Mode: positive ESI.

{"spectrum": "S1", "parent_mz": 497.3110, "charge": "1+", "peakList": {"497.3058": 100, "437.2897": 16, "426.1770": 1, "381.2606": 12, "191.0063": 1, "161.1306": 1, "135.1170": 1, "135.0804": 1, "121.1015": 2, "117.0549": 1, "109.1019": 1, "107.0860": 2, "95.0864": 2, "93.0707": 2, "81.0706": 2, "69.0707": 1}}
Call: Precursor loses C2H4O2 to 437.2897. Fragments with one fitting formula: 117.0549 C5H9O3+, 109.1019 C8H13+, 107.0860 C8H11+, 95.0864 C7H11+, 93.0707 C7H9+, 81.0706 C6H9+, 69.0707 C5H9+. Formula: undetermined. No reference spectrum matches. Elutes at 305 s.

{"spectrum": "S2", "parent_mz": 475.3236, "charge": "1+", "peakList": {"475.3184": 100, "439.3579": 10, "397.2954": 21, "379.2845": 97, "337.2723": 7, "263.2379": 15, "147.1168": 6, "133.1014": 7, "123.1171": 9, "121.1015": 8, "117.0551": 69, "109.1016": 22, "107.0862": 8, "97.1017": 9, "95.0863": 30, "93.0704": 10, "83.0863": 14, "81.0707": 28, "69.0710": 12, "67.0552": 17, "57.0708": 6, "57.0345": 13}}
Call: Fragments with one fitting formula: 123.1171 C9H15+, 117.0551 C5H9O3+, 109.1016 C8H13+, 107.0862 C8H11+, 97.1017 C7H13+, 95.0863 C7H11+, 93.0704 C7H9+, 83.0863 C6H11+, 81.0707 C6H9+, 69.0710 C5H9+, 67.0552 C5H7+, 57.0708 C4H9+, 57.0345 C3H5O+. Ranked ion formulas (unconfirmed): C25H47O8+ (score 0.09, explains 93%). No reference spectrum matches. Elutes at 309 s.

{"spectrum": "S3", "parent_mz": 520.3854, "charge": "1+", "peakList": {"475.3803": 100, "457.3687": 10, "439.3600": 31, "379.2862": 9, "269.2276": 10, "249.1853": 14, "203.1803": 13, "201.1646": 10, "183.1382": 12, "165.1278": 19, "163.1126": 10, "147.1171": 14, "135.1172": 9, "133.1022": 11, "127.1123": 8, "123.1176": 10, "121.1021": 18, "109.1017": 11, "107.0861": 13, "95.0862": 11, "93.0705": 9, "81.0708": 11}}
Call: Ion formula probably C27H54NO8+. Another ion of the same compound would help confirm this. Confidence 0.53. Elutes at 311 s.
Peak assignments: m/z 81.0708 C6H9+ | m/z 93.0705 C7H9+ | m/z 95.0862 C7H11+ | m/z 107.0861 C8H11+ | m/z 109.1017 C8H13+ | m/z 123.1176 C9H15+ | m/z 127.1123 C8H15O+ | m/z 163.1126 C11H15O+ | m/z 165.1278 C11H17O+ | m/z 183.1382 C11H19O2+ | m/z 201.1646 C15H21+ | m/z 203.1803 C15H23+ | m/z 249.1853 C16H25O2+ | m/z 269.2276 C20H29+

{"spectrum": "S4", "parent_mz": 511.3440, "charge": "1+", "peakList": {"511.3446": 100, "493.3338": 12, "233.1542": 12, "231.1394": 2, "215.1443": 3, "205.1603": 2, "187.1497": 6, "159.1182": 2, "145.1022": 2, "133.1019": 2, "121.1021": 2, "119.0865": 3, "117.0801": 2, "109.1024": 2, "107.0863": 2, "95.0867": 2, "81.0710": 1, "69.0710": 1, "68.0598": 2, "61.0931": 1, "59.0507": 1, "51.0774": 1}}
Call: Ion formula probably C32H47O5+. Confidence 0.75. Elutes at 319 s.
Peak assignments: m/z 69.0710 C5H9+ | m/z 81.0710 C6H9+ | m/z 95.0867 C7H11+ | m/z 107.0863 C8H11+ | m/z 109.1024 C8H13+ | m/z 119.0865 C9H11+ | m/z 145.1022 C11H13+ | m/z 159.1182 C12H15+ | m/z 187.1497 C14H19+ | m/z 205.1603 C14H21O+ | m/z 215.1443 C15H19O+ | m/z 231.1394 C15H19O2+ | m/z 233.1542 C15H21O2+ | m/z 493.3338 C32H45O4+ (loss of H2O) | m/z 511.3446 precursor

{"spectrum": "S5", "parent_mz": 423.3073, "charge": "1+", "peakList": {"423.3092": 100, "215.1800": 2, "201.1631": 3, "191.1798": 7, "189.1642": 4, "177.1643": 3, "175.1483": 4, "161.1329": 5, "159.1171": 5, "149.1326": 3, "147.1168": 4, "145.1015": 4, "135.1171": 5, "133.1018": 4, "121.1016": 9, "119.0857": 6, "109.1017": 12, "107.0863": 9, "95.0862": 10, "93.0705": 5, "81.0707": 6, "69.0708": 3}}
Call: Fragments with one fitting formula: 161.1329 C12H17+, 159.1171 C12H15+, 149.1326 C11H17+, 145.1015 C11H13+, 119.0857 C9H11+, 109.1017 C8H13+, 107.0863 C8H11+, 95.0862 C7H11+, 93.0705 C7H9+, 81.0707 C6H9+, 69.0708 C5H9+. Formula: undetermined. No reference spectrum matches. Elutes at 323 s.

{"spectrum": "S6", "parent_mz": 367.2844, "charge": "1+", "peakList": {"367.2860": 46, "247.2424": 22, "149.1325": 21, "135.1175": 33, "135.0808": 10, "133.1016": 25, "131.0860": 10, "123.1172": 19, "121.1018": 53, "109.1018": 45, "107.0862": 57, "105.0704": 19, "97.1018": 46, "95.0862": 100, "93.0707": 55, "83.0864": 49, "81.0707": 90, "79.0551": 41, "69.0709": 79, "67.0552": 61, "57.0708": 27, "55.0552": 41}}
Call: Ion C22H39O4+, likely [M+H]+ of C22H38O4; structure open. Confidence 0.79. Elutes at 330 s.
Peak assignments: m/z 55.0552 C4H7+ | m/z 57.0708 C4H9+ | m/z 67.0552 C5H7+ | m/z 69.0709 C5H9+ | m/z 79.0551 C6H7+ | m/z 81.0707 C6H9+ | m/z 83.0864 C6H11+ | m/z 93.0707 C7H9+ | m/z 95.0862 C7H11+ | m/z 97.1018 C7H13+ | m/z 105.0704 C8H9+ | m/z 107.0862 C8H11+ | m/z 109.1018 C8H13+ | m/z 123.1172 C9H15+ | m/z 131.0860 C10H11+ | m/z 135.0808 C9H11O+ | m/z 149.1325 C11H17+ | m/z 247.2424 C18H31+ | m/z 367.2860 precursor

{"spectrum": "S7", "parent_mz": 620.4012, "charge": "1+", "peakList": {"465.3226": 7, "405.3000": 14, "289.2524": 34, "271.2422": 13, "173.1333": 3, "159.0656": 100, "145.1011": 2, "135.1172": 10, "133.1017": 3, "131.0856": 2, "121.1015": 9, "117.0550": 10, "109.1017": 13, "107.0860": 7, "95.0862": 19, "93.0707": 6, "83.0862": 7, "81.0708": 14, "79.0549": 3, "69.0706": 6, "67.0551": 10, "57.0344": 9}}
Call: Fragments with one fitting formula: 117.0550 C5H9O3+, 109.1017 C8H13+, 107.0860 C8H11+, 95.0862 C7H11+, 93.0707 C7H9+, 83.0862 C6H11+, 81.0708 C6H9+, 69.0706 C5H9+, 67.0551 C5H7+, 57.0344 C3H5O+. Formula: undetermined. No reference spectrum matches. Elutes at 331 s.

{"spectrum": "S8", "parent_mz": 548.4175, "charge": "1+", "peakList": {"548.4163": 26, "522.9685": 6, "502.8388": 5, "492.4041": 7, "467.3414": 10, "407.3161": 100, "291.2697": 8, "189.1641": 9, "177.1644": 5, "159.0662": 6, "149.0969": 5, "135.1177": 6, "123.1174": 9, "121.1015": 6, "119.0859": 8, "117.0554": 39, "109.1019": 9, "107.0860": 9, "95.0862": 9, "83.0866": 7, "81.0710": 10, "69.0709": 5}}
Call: Ion formula probably C27H59NNaO8+. Another ion of the same compound would help confirm this. Confidence 0.60. Elutes at 340 s.
Peak assignments: m/z 69.0709 C5H9+ | m/z 81.0710 C6H9+ | m/z 83.0866 C6H11+ | m/z 95.0862 C7H11+ | m/z 107.0860 C8H11+ | m/z 109.1019 C8H13+ | m/z 117.0554 C5H9O3+ | m/z 119.0859 C9H11+ | m/z 123.1174 C9H15+ | m/z 149.0969 C10H13O+ | m/z 159.0662 C7H11O4+ | m/z 177.1644 C13H21+ | m/z 189.1641 C14H21+ | m/z 291.2697 C20H35O+ | m/z 407.3161 C25H43O4+ | m/z 548.4163 precursor

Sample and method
Species: Cerbera manghas
Acquired on: Q Exactive
Extract: ethyl acetate (100%)
Method: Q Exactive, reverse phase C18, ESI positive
Material: leaves
Project: sdiv ecometabolomics toydataset
